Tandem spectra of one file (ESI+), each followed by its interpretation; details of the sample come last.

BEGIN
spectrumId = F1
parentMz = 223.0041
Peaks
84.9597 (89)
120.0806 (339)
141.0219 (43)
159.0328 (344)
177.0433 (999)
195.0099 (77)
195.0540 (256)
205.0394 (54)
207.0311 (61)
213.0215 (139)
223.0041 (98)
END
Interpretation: Reads as metal adduct ion. Retention time: 7.6 min.

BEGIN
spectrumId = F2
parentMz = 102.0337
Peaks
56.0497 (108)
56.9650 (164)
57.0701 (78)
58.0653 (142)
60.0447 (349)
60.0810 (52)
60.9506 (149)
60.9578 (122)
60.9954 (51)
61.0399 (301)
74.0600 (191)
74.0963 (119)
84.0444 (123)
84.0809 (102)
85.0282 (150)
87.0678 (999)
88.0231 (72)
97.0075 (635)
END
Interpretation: No confident match or formula. Retention time: 7.6 min.

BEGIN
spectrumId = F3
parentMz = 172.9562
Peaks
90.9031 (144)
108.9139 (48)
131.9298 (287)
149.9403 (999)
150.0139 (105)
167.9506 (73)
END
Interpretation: Reads as inorganic or metal-containing ion. Retention time: 7.6 min.

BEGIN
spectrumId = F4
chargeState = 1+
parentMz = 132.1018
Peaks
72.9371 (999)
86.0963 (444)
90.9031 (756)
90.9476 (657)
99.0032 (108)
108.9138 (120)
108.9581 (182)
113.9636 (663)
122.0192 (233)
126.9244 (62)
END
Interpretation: C6H14NO2+; most likely C6H13NO2 as [M+H]+. No structure assigned. Much of the strong signal is not assigned to this ion. Retention time: 7.6 min.

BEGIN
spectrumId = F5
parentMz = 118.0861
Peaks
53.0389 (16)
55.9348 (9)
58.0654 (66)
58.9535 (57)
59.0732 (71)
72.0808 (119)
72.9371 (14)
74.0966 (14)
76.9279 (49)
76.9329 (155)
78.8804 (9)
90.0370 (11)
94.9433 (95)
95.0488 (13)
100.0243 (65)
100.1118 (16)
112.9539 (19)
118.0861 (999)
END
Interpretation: The ion is C5H12NO2+. Retention time: 7.6 min.

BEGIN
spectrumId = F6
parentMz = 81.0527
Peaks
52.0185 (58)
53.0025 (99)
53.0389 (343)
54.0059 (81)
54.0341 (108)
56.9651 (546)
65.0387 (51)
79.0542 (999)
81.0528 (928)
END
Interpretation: No confident match or formula. Retention time: 7.6 min.

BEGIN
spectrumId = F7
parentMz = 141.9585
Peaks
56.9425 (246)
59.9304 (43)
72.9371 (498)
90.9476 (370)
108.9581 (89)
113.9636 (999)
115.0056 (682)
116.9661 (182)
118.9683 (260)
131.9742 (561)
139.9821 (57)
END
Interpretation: Reads as inorganic or metal-containing ion. Retention time: 7.6 min.

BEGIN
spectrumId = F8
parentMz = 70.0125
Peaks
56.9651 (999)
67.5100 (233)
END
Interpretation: Reads as inorganic or metal-containing ion. This scan alone may not settle the call. Retention time: 7.6 min.

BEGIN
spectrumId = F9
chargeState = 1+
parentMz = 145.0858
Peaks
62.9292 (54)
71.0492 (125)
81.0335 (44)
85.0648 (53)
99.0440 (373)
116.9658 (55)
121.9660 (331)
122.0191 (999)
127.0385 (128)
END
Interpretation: C7H13O3+; most likely C7H12O3 as [M+H]+. No structure assigned. Much of the strong signal is not assigned to this ion. Retention time: 7.6 min.

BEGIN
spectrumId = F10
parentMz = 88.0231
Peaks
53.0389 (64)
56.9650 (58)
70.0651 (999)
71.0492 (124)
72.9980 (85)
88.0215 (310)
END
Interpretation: Not annotated. Retention time: 7.6 min.

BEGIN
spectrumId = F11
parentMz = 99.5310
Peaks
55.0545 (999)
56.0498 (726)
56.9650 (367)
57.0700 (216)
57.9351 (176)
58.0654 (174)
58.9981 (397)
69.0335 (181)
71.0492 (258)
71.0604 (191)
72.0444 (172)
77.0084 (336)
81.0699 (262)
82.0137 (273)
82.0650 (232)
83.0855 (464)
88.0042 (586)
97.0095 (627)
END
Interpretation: Unassigned. Retention time: 7.6 min.

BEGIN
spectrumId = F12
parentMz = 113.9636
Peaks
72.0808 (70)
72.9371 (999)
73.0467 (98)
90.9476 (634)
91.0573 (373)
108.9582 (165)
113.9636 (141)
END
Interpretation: Likely iron adduct ion: FeC2H4NO+. Retention time: 7.6 min.

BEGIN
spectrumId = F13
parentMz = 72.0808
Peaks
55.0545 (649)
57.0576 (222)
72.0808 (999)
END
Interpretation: C4H10N+; most likely C4H9N as [M+H]+. No structure assigned. Retention time: 7.6 min.
Annotated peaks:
- 72.0808 = C4H10N+ (precursor)
- 55.0545 = C4H7+
Ranked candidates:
- 19% Pyrrolidine, C1CCNC1 as [M+H]+
- 5% 1-amino-2-methylpropan-2-ol, CC(C)(O)CN as [M+H-H2O]+
- 76% something else

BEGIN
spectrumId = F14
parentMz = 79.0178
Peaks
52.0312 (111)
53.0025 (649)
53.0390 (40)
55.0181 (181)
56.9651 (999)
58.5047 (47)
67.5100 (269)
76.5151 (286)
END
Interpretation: The ion is C5H3O+. Possibly formed in the source. Retention time: 7.6 min.

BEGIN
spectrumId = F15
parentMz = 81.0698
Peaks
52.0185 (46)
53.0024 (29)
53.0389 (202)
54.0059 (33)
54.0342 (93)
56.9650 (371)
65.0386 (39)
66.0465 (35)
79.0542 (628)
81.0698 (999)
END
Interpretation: Tentative composition C6H9+. The call may need more than this one scan. Retention time: 7.7 min.

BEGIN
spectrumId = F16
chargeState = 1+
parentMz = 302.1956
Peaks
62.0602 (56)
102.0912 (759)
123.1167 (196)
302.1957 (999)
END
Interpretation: Tentatively CC1(C)CC(OC(=O)CCC(=O)O)CC(C)(C)N1CCO (C15H27NO5, [M+H]+). Retention time: 7.7 min.
Annotated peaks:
- 302.1957 = C15H28NO5+ (precursor)
- 123.1167 = C9H15+
- 102.0912 = C5H12NO+
- 62.0602 = C2H8NO+
Ranked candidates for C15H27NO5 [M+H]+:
- 65% CC1(C)CC(OC(=O)CCC(=O)O)CC(C)(C)N1CCO
- 5% CC1(C)CC(O)CC(C)(C)N1CCOC(=O)CCC(=O)O
- 4% CCON1C(C)(C)CC(OC(=O)CCC(=O)O)CC1(C)C
- 3% CC(O)N1C(C)(C)CC(OC(=O)CCC(=O)O)CC1(C)C
- 23% something else

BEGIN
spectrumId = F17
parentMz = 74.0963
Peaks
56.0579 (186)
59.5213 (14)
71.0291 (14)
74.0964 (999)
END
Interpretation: The ion is C4H12N+. Retention time: 7.7 min.

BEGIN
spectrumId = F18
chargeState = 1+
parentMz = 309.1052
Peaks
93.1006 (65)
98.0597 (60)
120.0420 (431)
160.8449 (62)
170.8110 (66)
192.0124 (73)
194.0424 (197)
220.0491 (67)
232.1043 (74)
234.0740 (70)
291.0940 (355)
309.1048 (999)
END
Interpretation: Tentative composition C12H18N2NaO6+. Retention time: 7.7 min.
Annotated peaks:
- 309.1048 = C12H18N2NaO6+ (precursor)
- 291.0940 = C12H16N2NaO5+
- 234.0740 = C10H13NNaO4+
- 194.0424 = C7H9NNaO4+
- 120.0420 = C5H7NNaO+
- 98.0597 = C5H8NO+

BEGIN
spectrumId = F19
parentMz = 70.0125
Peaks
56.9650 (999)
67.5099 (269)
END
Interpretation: Reads as inorganic or metal-containing ion. This scan alone may not settle the call. Retention time: 7.7 min.

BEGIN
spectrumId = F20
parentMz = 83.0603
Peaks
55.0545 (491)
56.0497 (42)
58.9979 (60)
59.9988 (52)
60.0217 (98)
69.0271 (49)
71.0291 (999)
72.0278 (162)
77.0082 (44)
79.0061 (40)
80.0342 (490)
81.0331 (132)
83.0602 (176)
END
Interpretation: C4H7N2+; most likely C4H6N2 as [M+H]+. No structure assigned. Much of the strong signal is not assigned to this ion. Retention time: 7.7 min.

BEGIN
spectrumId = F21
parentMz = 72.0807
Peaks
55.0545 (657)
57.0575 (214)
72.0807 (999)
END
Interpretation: The ion is C4H10N+. Retention time: 7.7 min.
Annotated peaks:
- 72.0807 = C4H10N+ (precursor)
- 55.0545 = C4H7+

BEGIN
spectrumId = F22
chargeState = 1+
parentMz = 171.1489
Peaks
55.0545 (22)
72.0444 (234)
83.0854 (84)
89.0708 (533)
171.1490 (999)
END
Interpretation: C9H19N2O+; most likely C9H18N2O as [M+H]+. No structure assigned. Retention time: 7.8 min.
Annotated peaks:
- 171.1490 = C9H19N2O+ (precursor)
- 89.0708 = C3H9N2O+
- 83.0854 = C6H11+
- 72.0444 = C3H6NO+
- 55.0545 = C4H7+
Ranked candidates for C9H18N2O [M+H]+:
- 28% 3-Cyclohexyl-1,1-dimethylurea, CN(C)C(=O)NC1CCCCC1
- 72% something else

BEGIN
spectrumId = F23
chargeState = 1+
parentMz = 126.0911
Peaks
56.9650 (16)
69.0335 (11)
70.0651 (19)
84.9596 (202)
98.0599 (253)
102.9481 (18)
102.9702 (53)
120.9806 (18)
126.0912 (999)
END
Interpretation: The ion is C7H12NO+. Possibly formed in the source. Retention time: 7.8 min.

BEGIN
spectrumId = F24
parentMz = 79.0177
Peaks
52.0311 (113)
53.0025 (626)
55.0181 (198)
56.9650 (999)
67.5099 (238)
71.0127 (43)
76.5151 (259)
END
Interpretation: The ion is C5H3O+. Possibly formed in the source. Retention time: 7.8 min.

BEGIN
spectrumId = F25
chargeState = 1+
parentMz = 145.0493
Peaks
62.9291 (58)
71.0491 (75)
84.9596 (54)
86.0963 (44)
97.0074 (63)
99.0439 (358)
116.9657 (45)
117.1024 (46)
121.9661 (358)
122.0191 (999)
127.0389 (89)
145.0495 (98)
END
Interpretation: The ion is C6H9O4+. Much of the strong signal is not assigned to this ion. Retention time: 7.8 min.

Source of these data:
Species: Homo sapiens
Sample metadata: method: LC-MS/MS positive, data-dependent MS2 setting IE0; material: plasma
Data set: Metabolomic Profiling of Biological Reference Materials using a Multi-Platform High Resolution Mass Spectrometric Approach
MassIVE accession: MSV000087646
